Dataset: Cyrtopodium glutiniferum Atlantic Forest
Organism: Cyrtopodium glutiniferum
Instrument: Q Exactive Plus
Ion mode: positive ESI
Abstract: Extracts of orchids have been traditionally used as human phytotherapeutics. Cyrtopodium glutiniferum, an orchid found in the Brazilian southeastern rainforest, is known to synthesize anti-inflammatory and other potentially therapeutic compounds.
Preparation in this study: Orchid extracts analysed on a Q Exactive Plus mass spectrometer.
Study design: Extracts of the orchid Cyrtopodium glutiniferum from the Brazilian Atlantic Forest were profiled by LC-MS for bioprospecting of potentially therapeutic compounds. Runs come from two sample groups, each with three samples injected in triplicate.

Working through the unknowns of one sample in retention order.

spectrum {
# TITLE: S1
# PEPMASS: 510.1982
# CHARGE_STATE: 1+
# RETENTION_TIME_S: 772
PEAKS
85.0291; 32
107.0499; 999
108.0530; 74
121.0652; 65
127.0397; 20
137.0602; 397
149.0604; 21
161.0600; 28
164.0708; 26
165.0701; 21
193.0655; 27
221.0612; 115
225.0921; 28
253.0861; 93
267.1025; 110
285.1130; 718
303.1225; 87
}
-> Tentative composition C24H32NO11+. (p = 0.61)

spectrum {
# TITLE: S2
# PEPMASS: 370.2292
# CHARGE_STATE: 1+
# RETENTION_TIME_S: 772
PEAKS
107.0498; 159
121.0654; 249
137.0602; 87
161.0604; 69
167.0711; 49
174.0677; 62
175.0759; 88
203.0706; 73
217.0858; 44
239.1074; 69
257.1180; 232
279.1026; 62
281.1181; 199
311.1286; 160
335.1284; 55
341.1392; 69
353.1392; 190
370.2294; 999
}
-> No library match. No formula scored well. Fragments with one fitting formula: 121.0654 C8H9O+, 107.0498 C7H7O+.

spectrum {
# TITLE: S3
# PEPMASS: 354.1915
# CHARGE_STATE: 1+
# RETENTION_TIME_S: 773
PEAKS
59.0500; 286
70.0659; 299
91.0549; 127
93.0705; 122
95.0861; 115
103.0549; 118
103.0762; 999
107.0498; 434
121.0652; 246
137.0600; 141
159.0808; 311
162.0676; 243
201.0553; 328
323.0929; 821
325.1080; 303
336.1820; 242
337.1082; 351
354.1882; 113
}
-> Tentative composition C18H28NO6+. (p = 0.62)
